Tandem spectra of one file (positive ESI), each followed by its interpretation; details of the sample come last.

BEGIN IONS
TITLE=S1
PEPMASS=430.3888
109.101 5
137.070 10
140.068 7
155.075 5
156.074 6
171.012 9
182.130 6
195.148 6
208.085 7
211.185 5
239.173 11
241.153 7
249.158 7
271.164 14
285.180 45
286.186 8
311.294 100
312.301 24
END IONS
Best ion formula, uncertain: C25H52NO4+. RT 8.0 min.
Peak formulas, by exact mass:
  109.101 = C8H13+
  311.294 = C20H39O2+

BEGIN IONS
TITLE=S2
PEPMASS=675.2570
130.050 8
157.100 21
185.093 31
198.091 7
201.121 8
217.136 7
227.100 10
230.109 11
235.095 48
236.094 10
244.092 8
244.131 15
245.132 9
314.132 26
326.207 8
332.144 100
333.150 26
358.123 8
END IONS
Fragments with one fitting formula: 157.100 C12H13+. RT 8.1 min.

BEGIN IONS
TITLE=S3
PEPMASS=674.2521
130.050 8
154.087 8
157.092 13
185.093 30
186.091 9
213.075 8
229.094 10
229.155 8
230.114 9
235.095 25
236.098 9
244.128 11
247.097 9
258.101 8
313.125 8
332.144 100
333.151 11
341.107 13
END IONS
Fragments with one fitting formula: 130.050 C5H8NO3+. RT 8.2 min.

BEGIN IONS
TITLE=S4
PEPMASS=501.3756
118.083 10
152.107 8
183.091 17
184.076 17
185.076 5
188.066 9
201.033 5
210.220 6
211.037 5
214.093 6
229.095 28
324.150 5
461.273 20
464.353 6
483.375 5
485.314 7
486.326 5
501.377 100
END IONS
Fragments with one fitting formula: 152.107 C9H14NO+. RT 10.1 min.

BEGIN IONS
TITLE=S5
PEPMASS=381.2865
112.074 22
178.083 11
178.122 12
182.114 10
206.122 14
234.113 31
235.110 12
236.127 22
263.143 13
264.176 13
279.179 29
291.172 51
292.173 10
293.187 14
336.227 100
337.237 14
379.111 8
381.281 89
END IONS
Losses from the precursor: C2H7N to 336.227. RT 11.5 min.

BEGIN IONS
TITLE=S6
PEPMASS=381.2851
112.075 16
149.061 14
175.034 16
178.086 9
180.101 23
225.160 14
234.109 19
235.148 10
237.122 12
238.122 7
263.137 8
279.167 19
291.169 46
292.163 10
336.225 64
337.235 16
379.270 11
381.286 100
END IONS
Best ion formula, uncertain: C20H37N4O3+. A better scan would help confirm this. RT 12.6 min.

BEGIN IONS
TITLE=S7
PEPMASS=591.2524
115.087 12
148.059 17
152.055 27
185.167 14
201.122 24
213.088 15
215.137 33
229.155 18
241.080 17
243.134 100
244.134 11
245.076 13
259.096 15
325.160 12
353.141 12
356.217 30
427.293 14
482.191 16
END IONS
No annotation. RT 13.1 min.

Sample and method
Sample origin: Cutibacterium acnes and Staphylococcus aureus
Mass spectrometer: maXis
Time: day 8
Material: culture supernatant
Medium: BHI broth, anaerobic
Strain: KPA171202 and JE2
Extract: methanol-water (4:1)
Treatment: coculture
Study: C.acnes and S.aureus BHI coculture
Accession: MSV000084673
